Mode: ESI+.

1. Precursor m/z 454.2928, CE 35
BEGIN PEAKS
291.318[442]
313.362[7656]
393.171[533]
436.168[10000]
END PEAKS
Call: Tentative composition C21H45NO7P+. Some main peaks are unassigned, so the spectrum may be mixed. Elutes at 4995 s.

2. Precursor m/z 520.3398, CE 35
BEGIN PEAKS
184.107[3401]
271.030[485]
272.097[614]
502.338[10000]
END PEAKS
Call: Tentative composition C26H51NO7P+. Some main peaks are unassigned, so the spectrum may be mixed. Elutes at 4960 s.

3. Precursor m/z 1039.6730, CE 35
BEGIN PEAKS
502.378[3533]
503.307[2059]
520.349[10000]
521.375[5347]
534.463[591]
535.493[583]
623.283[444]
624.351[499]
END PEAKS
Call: Tentative composition C52H101N2O14P2+. Another ion of the same compound would help confirm this. Some main peaks are unassigned, so the spectrum may be mixed. Elutes at 4919 s.

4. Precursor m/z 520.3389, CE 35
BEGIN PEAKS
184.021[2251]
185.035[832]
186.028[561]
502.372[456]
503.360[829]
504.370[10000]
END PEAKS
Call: Tentative composition C26H51NO7P+. A better scan would help confirm this. Some main peaks are unassigned, so the spectrum may be mixed. Elutes at 4910 s.

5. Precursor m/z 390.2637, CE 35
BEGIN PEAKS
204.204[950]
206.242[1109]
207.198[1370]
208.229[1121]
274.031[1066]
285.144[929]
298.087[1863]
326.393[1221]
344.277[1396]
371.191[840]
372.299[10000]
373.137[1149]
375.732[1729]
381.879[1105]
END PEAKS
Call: Tentative composition C23H36NO4+. Some main peaks are unassigned, so the spectrum may be mixed. Elutes at 5004 s.

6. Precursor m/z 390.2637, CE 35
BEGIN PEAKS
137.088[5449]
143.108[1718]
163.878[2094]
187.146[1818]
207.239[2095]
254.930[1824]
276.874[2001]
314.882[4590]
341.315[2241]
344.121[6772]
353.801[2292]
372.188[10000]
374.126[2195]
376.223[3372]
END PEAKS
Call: Tentative composition C23H36NO4+. Some main peaks are unassigned, so the spectrum may be mixed. Elutes at 4981 s.

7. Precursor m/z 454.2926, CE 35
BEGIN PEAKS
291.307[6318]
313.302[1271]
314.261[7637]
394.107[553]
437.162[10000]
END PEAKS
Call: Tentative composition C21H45NO7P+. Elutes at 5001 s.

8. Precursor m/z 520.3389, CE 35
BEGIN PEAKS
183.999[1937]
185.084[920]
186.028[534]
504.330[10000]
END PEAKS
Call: Tentative composition C26H51NO7P+. A better scan would help confirm this. Some main peaks are unassigned, so the spectrum may be mixed. Elutes at 4906 s.

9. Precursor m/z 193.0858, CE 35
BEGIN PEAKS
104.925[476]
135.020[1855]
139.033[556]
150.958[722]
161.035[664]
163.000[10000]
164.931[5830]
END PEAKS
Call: Tentative composition C11H13O3+. A better scan would help confirm this. Some main peaks are unassigned, so the spectrum may be mixed. Elutes at 4928 s.

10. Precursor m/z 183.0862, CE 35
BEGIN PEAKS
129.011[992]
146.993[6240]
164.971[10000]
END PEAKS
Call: Tentative composition C6H15O6+. Some main peaks are unassigned, so the spectrum may be mixed. Elutes at 4924 s.

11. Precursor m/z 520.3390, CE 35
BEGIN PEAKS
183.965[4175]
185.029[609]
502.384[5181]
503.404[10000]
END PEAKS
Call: Tentative composition C26H51NO7P+. Some main peaks are unassigned, so the spectrum may be mixed. Elutes at 4928 s.

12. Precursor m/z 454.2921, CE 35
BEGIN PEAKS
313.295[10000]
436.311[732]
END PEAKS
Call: Tentative composition C21H45NO7P+. Elutes at 4907 s.

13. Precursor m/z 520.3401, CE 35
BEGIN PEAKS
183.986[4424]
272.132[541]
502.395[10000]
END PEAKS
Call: Tentative composition C26H51NO7P+. A better scan would help confirm this. Some main peaks are unassigned, so the spectrum may be mixed. Elutes at 4956 s.

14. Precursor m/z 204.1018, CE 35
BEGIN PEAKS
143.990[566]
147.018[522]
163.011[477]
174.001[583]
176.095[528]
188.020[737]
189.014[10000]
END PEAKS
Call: Tentative composition C12H14NO2+. A better scan would help confirm this. Some main peaks are unassigned, so the spectrum may be mixed. Elutes at 4924 s.

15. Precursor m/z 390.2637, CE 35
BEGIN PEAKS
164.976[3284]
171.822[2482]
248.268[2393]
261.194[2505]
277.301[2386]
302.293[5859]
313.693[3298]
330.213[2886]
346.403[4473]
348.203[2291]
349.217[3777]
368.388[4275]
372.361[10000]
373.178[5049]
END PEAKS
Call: Tentative composition C23H36NO4+. Some main peaks are unassigned, so the spectrum may be mixed. Elutes at 4979 s.

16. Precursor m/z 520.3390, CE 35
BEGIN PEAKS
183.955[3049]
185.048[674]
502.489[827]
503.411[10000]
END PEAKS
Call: Tentative composition C26H51NO7P+. A better scan would help confirm this. Some main peaks are unassigned, so the spectrum may be mixed. Elutes at 4933 s.

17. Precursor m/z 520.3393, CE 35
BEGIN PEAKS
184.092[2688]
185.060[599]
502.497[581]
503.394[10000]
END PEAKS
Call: Tentative composition C26H51NO7P+. A better scan would help confirm this. Some main peaks are unassigned, so the spectrum may be mixed. Elutes at 4938 s.

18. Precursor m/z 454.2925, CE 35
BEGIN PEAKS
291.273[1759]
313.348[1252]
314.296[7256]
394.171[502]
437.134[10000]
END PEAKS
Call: Tentative composition C21H45NO7P+. Some main peaks are unassigned, so the spectrum may be mixed. Elutes at 5008 s.

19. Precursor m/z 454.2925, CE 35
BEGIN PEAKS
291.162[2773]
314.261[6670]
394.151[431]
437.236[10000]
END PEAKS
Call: Tentative composition C21H45NO7P+. A better scan would help confirm this. Some main peaks are unassigned, so the spectrum may be mixed. Elutes at 5005 s.

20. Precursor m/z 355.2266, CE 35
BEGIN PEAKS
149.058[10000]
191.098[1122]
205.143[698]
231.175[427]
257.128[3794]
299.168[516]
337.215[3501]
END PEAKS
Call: Tentative composition C23H31O3+. Some main peaks are unassigned, so the spectrum may be mixed. Elutes at 5007 s.

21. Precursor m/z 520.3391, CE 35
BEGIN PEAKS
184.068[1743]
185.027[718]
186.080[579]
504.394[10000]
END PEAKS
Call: Tentative composition C26H51NO7P+. A better scan would help confirm this. Some main peaks are unassigned, so the spectrum may be mixed. Elutes at 4903 s.

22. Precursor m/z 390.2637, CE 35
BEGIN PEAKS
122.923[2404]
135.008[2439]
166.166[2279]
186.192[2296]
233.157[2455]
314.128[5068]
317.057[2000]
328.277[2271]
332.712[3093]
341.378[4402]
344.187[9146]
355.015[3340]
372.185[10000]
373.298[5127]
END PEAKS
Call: Tentative composition C23H36NO4+. Some main peaks are unassigned, so the spectrum may be mixed. Elutes at 4983 s.

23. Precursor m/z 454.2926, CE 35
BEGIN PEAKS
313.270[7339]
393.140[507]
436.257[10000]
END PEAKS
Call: Tentative composition C21H45NO7P+. Confidence 0.85. Elutes at 4997 s.

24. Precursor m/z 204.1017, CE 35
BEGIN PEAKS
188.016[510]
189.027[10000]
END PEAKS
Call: Tentative composition C12H14NO2+. A better scan would help confirm this. Some main peaks are unassigned, so the spectrum may be mixed. Elutes at 4928 s.

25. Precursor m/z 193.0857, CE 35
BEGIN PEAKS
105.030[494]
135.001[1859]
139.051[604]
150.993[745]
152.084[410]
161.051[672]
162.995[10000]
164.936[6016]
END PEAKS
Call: Tentative composition C11H13O3+. A better scan would help confirm this. Some main peaks are unassigned, so the spectrum may be mixed. Elutes at 4934 s.

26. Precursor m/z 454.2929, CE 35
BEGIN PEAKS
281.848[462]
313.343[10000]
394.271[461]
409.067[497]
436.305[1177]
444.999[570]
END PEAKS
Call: Tentative composition C21H45NO7P+. A better scan would help confirm this. Some main peaks are unassigned, so the spectrum may be mixed. Elutes at 4910 s.

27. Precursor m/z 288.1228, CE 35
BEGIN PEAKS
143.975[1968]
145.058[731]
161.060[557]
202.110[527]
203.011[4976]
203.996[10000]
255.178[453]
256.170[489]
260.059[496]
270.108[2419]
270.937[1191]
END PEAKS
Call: Tentative composition C16H18NO4+. Some main peaks are unassigned, so the spectrum may be mixed. Elutes at 4976 s.

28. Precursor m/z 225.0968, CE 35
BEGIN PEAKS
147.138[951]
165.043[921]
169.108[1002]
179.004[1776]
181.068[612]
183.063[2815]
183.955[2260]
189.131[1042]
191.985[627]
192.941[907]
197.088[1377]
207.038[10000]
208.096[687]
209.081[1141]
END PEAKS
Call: No confident formula. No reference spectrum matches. Elutes at 4964 s.

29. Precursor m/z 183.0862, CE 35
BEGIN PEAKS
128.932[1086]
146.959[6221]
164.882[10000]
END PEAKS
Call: Tentative composition C6H15O6+. Some main peaks are unassigned, so the spectrum may be mixed. Elutes at 4928 s.

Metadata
Listed for the study as a whole: Petroselinum crispum, blank sample
Acquired on: LTQ-FT (Thermo Fisher Scientific)
Run details: organism: Petroselinum crispum; treatment: greenhouse grown; tissue: shoot; cultivar: Paramount
Dataset: LC-MS analysis of parsley
